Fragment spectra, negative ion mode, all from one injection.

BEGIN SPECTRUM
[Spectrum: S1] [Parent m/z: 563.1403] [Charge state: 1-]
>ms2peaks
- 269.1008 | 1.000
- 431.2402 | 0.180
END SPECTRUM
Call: Best ion formula, uncertain: C26H27O14-. A better scan would help confirm this. Observed at 71.1 min. Collision energy 35.

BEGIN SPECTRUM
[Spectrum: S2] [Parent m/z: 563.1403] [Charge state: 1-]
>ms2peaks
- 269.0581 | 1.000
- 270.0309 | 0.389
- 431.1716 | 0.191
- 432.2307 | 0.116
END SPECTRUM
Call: Best ion formula, uncertain: C26H27O14-. A better scan would help confirm this. Some main peaks are unassigned, so the spectrum may be mixed. Observed at 71.1 min. Collision energy 35.

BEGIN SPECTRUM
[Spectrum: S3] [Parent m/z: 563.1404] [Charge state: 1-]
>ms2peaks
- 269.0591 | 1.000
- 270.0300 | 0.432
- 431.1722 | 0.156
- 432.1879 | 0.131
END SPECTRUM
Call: Best ion formula, uncertain: C26H27O14-. A better scan would help confirm this. Observed at 71.1 min. Collision energy 35.

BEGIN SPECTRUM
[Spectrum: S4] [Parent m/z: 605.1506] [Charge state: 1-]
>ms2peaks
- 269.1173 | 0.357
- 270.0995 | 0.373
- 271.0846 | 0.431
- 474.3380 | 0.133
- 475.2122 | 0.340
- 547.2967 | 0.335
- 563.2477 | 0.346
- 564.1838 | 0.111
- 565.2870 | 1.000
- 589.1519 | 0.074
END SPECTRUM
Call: Best ion formula, uncertain: C28H29O15-. A better scan would help confirm this. Some main peaks are unassigned, so the spectrum may be mixed. Observed at 71.2 min. Collision energy 35.

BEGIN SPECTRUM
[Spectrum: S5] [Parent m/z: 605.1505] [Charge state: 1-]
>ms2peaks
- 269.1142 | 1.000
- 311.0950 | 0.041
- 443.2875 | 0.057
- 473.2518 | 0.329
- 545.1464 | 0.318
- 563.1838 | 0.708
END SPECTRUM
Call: Best ion formula, uncertain: C28H29O15-. A better scan would help confirm this. Some main peaks are unassigned, so the spectrum may be mixed. Observed at 71.3 min. Collision energy 35.

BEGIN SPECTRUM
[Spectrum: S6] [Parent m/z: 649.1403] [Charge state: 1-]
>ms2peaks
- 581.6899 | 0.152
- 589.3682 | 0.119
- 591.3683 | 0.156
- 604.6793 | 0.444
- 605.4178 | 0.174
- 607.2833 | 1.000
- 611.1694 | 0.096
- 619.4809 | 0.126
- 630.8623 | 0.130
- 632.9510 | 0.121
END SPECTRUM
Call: Best ion formula, uncertain: C29H29O17-. Some main peaks are unassigned, so the spectrum may be mixed. Observed at 71.4 min. Collision energy 35.

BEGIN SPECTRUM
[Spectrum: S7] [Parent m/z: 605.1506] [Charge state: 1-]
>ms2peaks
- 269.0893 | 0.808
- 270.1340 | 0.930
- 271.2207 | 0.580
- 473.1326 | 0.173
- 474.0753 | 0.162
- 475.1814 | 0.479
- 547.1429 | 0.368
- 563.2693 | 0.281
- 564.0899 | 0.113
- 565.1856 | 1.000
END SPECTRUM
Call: Best ion formula, uncertain: C28H29O15-. A better scan would help confirm this. Some main peaks are unassigned, so the spectrum may be mixed. Observed at 71.5 min. Collision energy 35.

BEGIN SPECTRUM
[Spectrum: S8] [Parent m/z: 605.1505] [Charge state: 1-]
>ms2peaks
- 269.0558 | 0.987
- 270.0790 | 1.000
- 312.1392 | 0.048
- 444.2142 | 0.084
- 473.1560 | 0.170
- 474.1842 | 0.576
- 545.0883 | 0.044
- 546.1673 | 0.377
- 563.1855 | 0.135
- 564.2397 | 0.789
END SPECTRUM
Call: Best ion formula, uncertain: C28H29O15-. A better scan would help confirm this. Some main peaks are unassigned, so the spectrum may be mixed. Observed at 71.5 min. Collision energy 35.

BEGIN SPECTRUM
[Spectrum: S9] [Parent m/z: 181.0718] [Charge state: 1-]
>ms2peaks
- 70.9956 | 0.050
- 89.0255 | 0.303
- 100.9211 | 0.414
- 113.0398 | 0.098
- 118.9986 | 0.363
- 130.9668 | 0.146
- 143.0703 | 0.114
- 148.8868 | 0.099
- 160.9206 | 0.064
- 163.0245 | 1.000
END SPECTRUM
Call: Best ion formula, uncertain: C6H13O6-. Some main peaks are unassigned, so the spectrum may be mixed. The spectrum may be mixed. Observed at 71.5 min. Collision energy 35.

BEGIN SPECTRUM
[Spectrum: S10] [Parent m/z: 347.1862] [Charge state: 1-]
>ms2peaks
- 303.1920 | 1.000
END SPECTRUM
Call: C20H27O5-; most likely C20H28O5 as [M-H]-. No structure assigned. Observed at 71.6 min. Collision energy 35.

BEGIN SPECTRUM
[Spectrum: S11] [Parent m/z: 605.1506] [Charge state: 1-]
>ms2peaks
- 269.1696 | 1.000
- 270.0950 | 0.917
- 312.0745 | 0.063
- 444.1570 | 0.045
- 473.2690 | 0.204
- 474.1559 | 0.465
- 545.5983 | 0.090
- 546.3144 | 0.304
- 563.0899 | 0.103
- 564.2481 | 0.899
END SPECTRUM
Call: Best ion formula, uncertain: C28H29O15-. A better scan would help confirm this. Some main peaks are unassigned, so the spectrum may be mixed. Observed at 71.6 min. Collision energy 35.

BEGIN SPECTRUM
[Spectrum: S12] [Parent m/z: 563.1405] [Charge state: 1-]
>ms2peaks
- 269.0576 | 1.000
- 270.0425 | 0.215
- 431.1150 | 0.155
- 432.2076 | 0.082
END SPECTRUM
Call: Ion formula C26H27O14-; adduct and structure open. A better scan would help confirm this. Some main peaks are unassigned, so the spectrum may be mixed. Observed at 71.8 min. Collision energy 35.

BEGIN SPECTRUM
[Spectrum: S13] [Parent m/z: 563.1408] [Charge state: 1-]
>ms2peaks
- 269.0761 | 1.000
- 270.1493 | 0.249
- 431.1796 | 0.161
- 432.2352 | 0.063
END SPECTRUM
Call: Ion formula C26H27O14-; adduct and structure open. A better scan would help confirm this. Some main peaks are unassigned, so the spectrum may be mixed. Observed at 71.8 min. Collision energy 35.

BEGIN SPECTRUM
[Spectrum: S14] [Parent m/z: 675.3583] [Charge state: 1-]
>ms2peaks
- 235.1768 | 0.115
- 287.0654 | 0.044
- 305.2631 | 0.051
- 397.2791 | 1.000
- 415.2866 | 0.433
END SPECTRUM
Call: Ranked ion formulas (unconfirmed): C41H50F3N2OS- (72% of fragment height). Observed at 71.9 min. Collision energy 35.

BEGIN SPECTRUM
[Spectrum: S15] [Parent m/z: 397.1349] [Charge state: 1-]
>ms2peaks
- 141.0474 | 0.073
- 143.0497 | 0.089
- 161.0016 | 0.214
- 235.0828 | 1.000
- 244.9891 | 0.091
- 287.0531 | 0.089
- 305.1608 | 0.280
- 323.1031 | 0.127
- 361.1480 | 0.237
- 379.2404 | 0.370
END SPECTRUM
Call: Best ion formula, uncertain: C15H25O12-. Observed at 71.9 min. Collision energy 35.
Peak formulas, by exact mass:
143.0497 C10H7O-
235.0828 C9H15O7-

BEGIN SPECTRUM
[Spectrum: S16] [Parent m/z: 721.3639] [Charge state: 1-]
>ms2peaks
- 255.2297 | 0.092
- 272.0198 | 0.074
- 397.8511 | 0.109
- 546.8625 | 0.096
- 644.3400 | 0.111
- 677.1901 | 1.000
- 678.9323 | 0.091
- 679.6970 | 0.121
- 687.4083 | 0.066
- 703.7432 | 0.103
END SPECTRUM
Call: Best ion formula, uncertain: C34H57O16-. Some main peaks are unassigned, so the spectrum may be mixed. Observed at 72.0 min. Collision energy 35.

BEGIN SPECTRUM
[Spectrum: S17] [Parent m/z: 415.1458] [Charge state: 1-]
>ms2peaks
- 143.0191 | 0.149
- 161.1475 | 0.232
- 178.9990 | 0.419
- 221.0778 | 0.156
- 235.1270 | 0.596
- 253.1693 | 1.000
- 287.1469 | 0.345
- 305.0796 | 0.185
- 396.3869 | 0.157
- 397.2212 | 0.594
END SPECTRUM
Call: Best ion formula, uncertain: C15H27O13-. Another ion of the same compound would help confirm this. Some main peaks are unassigned, so the spectrum may be mixed. Observed at 72.0 min. Collision energy 35.

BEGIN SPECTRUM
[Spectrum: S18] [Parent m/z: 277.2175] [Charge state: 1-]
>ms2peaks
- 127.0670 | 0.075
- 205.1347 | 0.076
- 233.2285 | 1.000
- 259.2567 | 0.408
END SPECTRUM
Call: Best ion formula, uncertain: C18H29O2-. Observed at 72.0 min. Collision energy 35.
Peak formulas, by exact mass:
233.2285 C17H29-

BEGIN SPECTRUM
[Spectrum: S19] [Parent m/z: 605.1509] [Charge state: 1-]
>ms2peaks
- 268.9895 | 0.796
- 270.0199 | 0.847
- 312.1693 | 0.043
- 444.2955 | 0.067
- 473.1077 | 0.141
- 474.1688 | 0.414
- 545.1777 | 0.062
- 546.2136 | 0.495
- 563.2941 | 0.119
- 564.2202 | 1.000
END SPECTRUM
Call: Best ion formula, uncertain: C28H29O15-. A better scan would help confirm this. Some main peaks are unassigned, so the spectrum may be mixed. Observed at 72.2 min. Collision energy 35.

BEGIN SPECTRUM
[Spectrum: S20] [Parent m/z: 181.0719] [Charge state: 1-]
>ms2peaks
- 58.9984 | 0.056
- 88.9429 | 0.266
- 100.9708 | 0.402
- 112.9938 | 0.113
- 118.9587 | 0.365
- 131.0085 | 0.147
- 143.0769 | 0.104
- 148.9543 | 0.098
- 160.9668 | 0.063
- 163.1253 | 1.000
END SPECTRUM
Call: Best ion formula, uncertain: C6H13O6-. Some main peaks are unassigned, so the spectrum may be mixed. The spectrum may be mixed. Observed at 72.2 min. Collision energy 35.

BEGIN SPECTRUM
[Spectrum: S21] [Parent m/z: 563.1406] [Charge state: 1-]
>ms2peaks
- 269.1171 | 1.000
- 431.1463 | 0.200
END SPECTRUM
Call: Best ion formula, uncertain: C26H27O14-. A better scan would help confirm this. Observed at 72.2 min. Collision energy 35.

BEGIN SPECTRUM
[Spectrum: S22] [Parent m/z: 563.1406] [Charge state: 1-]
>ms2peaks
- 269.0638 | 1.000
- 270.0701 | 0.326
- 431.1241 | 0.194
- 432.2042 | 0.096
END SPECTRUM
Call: Best ion formula, uncertain: C26H27O14-. A better scan would help confirm this. Some main peaks are unassigned, so the spectrum may be mixed. Observed at 72.3 min. Collision energy 35.

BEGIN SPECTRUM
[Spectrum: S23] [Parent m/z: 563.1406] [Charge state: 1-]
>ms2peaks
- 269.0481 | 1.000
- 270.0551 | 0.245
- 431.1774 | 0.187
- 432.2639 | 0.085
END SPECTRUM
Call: Best ion formula, uncertain: C26H27O14-. A better scan would help confirm this. Observed at 72.4 min. Collision energy 35.

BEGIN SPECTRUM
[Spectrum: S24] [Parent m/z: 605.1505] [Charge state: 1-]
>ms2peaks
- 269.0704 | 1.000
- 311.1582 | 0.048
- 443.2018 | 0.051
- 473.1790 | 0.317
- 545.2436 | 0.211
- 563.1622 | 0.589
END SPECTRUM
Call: Best ion formula, uncertain: C28H29O15-. A better scan would help confirm this. Some main peaks are unassigned, so the spectrum may be mixed. Observed at 72.5 min. Collision energy 35.

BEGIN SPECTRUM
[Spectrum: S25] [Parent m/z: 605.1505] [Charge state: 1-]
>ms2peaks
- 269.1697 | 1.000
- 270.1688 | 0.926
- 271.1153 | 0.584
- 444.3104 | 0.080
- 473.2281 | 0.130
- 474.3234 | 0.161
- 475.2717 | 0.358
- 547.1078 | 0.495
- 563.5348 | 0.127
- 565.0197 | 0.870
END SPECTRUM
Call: Best ion formula, uncertain: C28H29O15-. A better scan would help confirm this. Some main peaks are unassigned, so the spectrum may be mixed. Observed at 72.5 min. Collision energy 35.

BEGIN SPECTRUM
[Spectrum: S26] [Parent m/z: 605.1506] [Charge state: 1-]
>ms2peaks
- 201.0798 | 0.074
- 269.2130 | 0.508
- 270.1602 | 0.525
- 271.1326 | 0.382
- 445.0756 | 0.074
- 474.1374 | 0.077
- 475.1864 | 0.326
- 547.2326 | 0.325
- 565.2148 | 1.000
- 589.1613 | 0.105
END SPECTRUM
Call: Best ion formula, uncertain: C28H29O15-. A better scan would help confirm this. Some main peaks are unassigned, so the spectrum may be mixed. Observed at 72.5 min. Collision energy 35.

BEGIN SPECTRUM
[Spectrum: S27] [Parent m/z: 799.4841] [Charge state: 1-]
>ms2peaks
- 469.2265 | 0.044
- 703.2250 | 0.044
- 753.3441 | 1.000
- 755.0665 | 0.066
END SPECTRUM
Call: Best ion formula, uncertain: C42H71O14-. A better scan would help confirm this. Some main peaks are unassigned, so the spectrum may be mixed. Observed at 72.6 min. Collision energy 35.

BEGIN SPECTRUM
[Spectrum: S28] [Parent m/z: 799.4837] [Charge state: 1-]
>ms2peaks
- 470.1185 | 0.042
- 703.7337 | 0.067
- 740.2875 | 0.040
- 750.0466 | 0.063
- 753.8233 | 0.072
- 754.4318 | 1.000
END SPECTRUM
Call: Best ion formula, uncertain: C42H71O14-. Some main peaks are unassigned, so the spectrum may be mixed. Observed at 72.7 min. Collision energy 35.

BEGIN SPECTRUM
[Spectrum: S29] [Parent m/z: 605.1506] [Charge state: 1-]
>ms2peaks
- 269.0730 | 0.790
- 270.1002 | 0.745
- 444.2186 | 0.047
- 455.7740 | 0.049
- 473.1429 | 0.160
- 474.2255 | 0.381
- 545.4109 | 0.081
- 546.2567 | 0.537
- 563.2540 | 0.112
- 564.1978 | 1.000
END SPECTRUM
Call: Best ion formula, uncertain: C28H29O15-. A better scan would help confirm this. Some main peaks are unassigned, so the spectrum may be mixed. Observed at 72.7 min. Collision energy 35.

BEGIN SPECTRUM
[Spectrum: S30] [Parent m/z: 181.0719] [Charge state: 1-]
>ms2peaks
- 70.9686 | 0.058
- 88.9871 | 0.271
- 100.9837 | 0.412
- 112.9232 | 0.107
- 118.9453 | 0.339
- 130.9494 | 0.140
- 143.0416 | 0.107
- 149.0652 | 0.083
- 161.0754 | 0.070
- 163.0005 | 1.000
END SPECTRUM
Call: Best ion formula, uncertain: C6H13O6-. Some main peaks are unassigned, so the spectrum may be mixed. Observed at 72.7 min. Collision energy 35.

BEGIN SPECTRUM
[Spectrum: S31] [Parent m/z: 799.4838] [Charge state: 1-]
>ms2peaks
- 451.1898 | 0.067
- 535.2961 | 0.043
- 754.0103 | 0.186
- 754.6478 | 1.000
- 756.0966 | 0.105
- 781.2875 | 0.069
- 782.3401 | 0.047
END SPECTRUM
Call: Best ion formula, uncertain: C42H71O14-. A better scan would help confirm this. Some main peaks are unassigned, so the spectrum may be mixed. Observed at 72.7 min. Collision energy 35.

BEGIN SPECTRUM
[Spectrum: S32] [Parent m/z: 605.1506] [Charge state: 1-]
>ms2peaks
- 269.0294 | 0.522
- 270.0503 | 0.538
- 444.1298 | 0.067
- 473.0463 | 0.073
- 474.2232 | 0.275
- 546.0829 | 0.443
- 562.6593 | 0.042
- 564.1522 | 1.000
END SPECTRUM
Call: Best ion formula, uncertain: C28H29O15-. A better scan would help confirm this. Observed at 72.8 min. Collision energy 35.

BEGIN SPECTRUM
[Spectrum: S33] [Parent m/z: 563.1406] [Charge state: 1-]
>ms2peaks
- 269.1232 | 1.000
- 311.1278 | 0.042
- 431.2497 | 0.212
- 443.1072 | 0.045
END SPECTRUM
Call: Ion formula C26H27O14-; adduct and structure open. A better scan would help confirm this. Observed at 72.8 min. Collision energy 35.

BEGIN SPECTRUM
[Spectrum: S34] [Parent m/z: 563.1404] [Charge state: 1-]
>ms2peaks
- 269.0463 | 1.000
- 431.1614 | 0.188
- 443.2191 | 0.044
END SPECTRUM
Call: C26H27O14-; most likely C26H28O14 as [M-H]-. No structure assigned. Observed at 72.8 min. Collision energy 35.
Peak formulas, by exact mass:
269.0463 C15H9O5-
Ranked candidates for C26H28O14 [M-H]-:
Apiin, O=c1cc(-c2ccc(O)cc2)oc2cc(OC3OC(CO)C(O)C(O)C3OC3OCC(O)(CO)C3O)cc(O)c12, p=30%
O=c1cc(-c2ccc(O)cc2)oc2cc(OC3OC(CO)C(OC4OCC(O)(CO)C4O)C(O)C3O)cc(O)c12, p=6%
O=c1cc(-c2ccc(OC3OC(CO)C(OC4OC(CO)C(O)C4O)C(O)C3O)cc2)oc2cc(O)cc(O)c12, p=4%
O=c1cc(-c2ccc(O)cc2)oc2cc(OC3OC(CO)C(O)C(O)C3OC3OCC(O)C(O)C3O)cc(O)c12, p=3%
lucidin 3-O-beta-primveroside, O=C1c2ccccc2C(=O)c2c1cc(OC1OC(COC3OCC(O)C(O)C3O)C(O)C(O)C1O)c(CO)c2O, p=3%
other, p=54%

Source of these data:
Listed for the study as a whole: Petroselinum crispum, blank sample
MS platform: LTQ-FT (Thermo Fisher Scientific)
Sample: tissue: shoot; organism: Petroselinum crispum; cultivar: Paramount
Dataset: LC-MS analysis of parsley
Accession: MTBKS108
